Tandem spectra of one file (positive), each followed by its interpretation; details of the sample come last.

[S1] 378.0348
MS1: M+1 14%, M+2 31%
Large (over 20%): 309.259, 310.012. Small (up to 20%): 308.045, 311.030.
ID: Likely inorganic or metal-containing ion. A better scan would help confirm this. (p = 0.78). It comes off at 973 s. Energy setting: 35.

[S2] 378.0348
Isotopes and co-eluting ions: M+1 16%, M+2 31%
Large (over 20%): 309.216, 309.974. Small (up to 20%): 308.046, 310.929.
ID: Likely inorganic or metal-containing ion. A better scan would help confirm this. (p = 0.78). It comes off at 975 s. Energy setting: 35.

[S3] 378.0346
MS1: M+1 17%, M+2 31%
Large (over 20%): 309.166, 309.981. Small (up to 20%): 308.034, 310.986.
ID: Likely inorganic or metal-containing ion. A better scan would help confirm this. (p = 0.78). It comes off at 977 s. Energy setting: 35.

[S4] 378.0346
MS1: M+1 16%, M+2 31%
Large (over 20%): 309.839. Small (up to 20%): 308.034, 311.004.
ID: Likely inorganic or metal-containing ion. (p = 0.80). It comes off at 979 s. Energy setting: 35.

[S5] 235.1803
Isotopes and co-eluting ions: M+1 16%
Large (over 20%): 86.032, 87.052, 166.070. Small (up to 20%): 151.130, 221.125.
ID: Ion formula probably C14H23N2O+. Much of the strong signal is not assigned to this ion. It comes off at 980 s. Energy setting: 35.

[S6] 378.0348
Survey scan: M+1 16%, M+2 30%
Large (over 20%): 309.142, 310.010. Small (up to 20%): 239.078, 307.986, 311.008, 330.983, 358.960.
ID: Likely inorganic or metal-containing ion. A better scan would help confirm this. (p = 0.78). It comes off at 981 s. Energy setting: 35.

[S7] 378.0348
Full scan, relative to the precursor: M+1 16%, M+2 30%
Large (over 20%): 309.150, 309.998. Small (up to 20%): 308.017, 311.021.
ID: Likely inorganic or metal-containing ion. A better scan would help confirm this. (p = 0.78). It comes off at 983 s. Energy setting: 35.

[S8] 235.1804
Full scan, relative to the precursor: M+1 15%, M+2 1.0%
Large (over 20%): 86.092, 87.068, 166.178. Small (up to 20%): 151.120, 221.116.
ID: Ion formula probably C14H23N2O+. Much of the strong signal is not assigned to this ion. It comes off at 984 s. Energy setting: 35.

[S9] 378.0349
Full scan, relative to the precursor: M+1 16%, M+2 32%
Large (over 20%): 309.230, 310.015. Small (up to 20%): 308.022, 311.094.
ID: Likely inorganic or metal-containing ion. A better scan would help confirm this. (p = 0.78). It comes off at 985 s. Energy setting: 35.

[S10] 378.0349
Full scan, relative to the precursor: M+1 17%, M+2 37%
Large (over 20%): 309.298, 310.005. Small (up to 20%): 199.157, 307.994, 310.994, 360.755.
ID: Likely inorganic or metal-containing ion. A better scan would help confirm this. (p = 0.78). It comes off at 987 s. Energy setting: 35.

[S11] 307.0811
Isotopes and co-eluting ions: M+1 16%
Large (over 20%): 139.019, 151.057, 288.933. Small (up to 20%): 140.118, 169.100 [C13H13+], 181.139, 202.064, 244.067, 245.042, 266.073, 279.987, 290.038.
ID: Ion formula probably C16H16FO3S+. (p = 0.57). It comes off at 987 s. Energy setting: 35.
Chance of each structure for C16H15FO3S [M+H]+: 1-(4-fluorophenyl)-3-(4-methylphenyl)sulfonylpropan-1-one, Cc1ccc(S(=O)(=O)CCC(=O)c2ccc(F)cc2)cc1 (0.45) | something else (0.55)

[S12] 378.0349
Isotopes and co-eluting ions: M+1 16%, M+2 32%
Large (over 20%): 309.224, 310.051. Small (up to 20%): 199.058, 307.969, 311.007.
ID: Likely inorganic or metal-containing ion. A better scan would help confirm this. (p = 0.78). It comes off at 989 s. Energy setting: 35.

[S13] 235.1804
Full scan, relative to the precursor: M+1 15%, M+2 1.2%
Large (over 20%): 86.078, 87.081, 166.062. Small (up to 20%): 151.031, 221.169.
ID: Ion formula probably C14H23N2O+. Much of the strong signal is not assigned to this ion. It comes off at 990 s. Energy setting: 35.

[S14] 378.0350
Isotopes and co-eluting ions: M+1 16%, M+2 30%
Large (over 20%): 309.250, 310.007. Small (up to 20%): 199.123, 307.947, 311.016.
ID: Likely inorganic or metal-containing ion. A better scan would help confirm this. (p = 0.78). It comes off at 993 s. Energy setting: 35.

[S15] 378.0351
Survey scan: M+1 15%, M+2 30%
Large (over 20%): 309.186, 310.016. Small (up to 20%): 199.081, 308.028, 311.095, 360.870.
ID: Likely inorganic or metal-containing ion. A better scan would help confirm this. (p = 0.78). It comes off at 994 s. Energy setting: 35.

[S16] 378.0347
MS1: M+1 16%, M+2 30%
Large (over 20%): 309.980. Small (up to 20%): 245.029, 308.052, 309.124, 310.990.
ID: Likely inorganic or metal-containing ion. (p = 0.80). It comes off at 996 s. Energy setting: 35.

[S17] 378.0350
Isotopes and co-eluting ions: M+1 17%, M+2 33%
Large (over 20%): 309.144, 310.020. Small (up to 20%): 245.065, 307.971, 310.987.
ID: Likely inorganic or metal-containing ion. A better scan would help confirm this. (p = 0.78). It comes off at 998 s. Energy setting: 35.

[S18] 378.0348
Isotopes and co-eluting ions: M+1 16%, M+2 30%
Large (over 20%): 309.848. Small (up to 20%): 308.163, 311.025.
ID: Likely inorganic or metal-containing ion. A better scan would help confirm this. (p = 0.78). It comes off at 1001 s. Energy setting: 35.

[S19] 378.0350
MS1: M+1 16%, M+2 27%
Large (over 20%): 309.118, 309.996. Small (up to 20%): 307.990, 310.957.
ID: Likely inorganic or metal-containing ion. A better scan would help confirm this. (p = 0.78). It comes off at 1002 s. Energy setting: 35.

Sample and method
Listed for the study as a whole: Jatropha curcas, blank sample
Acquired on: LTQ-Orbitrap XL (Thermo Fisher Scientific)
Sample: dev stage: stage 1 (female flower-buds); organism: Jatropha curcas; isolate: KDRI2022_SE15_JC0001; tissue: fruit
Data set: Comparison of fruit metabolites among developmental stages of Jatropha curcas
